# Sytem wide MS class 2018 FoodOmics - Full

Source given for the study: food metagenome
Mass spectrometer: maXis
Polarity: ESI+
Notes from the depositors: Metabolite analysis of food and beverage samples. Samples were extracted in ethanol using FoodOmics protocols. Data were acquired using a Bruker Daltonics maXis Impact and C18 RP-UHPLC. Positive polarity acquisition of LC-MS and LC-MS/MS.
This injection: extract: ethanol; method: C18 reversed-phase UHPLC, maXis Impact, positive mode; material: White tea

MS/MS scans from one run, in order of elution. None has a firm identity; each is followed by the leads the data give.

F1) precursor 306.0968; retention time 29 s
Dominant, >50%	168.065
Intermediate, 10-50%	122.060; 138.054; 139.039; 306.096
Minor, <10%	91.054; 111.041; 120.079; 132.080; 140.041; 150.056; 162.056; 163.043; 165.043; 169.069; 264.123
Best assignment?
Small ions: 168.065 C8H10NO3+, 132.080 C9H10N+, 122.060 C7H8NO+.

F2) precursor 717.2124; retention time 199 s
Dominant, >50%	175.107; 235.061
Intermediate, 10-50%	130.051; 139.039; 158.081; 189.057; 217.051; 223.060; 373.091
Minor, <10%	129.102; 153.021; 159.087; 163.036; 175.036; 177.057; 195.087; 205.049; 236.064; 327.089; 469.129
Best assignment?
Small ions: 158.081 C7H12NO3+, 139.039 C7H7O3+, 129.102 C6H13N2O+.

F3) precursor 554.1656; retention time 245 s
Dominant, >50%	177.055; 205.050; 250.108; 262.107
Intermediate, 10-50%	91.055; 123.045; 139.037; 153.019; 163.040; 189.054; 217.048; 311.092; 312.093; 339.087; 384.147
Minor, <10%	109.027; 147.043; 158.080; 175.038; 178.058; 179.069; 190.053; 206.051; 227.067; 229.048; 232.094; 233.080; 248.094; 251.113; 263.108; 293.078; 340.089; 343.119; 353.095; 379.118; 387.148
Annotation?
[M+H]+ of C28H27NO11; best candidate, uncertain: Purines I-IV gallate, CCN1C(=O)CCC1c1c(O)cc(O)c2c1OC(c1ccc(O)c(O)c1)C(OC(=O)c1cc(O)c(O)c(O)c1)C2. Estimated probability 0.56.
Ranked candidates for C28H27NO11 [M+H]+: Purines I-IV gallate, CCN1C(=O)CCC1c1c(O)cc(O)c2c1OC(c1ccc(O)c(O)c1)C(OC(=O)c1cc(O)c(O)c(O)c1)C2: 0.56 | not listed: 0.44
Peaks: 91.055 C7H7+ | 123.045 C7H7O2+ | 147.043 C9H7O2+ | 175.038 C10H7O3+ | 189.054 C11H9O3+ | 205.050 C11H9O4+ | 217.048 C12H9O4+ | 233.080 C13H13O4+ | 250.108 C13H16NO4+ | 262.107 C14H16NO4+ | 311.092 C18H15O5+ | 339.087 C19H15O6+ | 343.119 C19H19O6+ | 379.118 C22H19O6+

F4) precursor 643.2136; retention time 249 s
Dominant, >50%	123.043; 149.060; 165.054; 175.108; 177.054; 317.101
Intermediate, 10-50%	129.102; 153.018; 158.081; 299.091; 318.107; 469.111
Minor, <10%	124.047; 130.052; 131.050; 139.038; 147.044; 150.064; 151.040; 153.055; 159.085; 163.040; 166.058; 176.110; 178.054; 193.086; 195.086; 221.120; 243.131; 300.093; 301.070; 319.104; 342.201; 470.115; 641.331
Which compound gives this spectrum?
Ranked ion formulas (unconfirmed): C31H35N2O13+ (95% of fragment height). Small ions: 158.081 C7H12NO3+, 129.102 C6H13N2O+.

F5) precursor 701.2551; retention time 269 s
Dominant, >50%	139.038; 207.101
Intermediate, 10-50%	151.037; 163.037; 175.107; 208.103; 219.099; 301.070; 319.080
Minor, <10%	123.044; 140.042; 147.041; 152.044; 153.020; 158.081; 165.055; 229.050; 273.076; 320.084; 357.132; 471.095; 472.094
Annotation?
Small ions: 158.081 C7H12NO3+, 123.044 C7H7O2+.

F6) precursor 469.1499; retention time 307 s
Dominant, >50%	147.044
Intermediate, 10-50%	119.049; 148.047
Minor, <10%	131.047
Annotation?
Tentative composition C25H25O9+. Estimated probability 0.84.
Peaks: 119.049 C8H7O+ | 147.044 C9H7O2+

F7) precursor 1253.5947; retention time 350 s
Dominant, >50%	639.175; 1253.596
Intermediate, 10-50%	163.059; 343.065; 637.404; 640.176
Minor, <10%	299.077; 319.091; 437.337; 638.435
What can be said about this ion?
Ion formula C60H94NaO26+; adduct and structure open. Another ion of the same compound would help confirm this. Much of the strong signal is not assigned to this ion.

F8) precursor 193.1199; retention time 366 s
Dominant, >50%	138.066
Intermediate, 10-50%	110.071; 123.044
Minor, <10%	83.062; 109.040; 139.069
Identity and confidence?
Small ions: 110.071 C5H8N3+. Possible markers: 110.071 (histidine immonium).
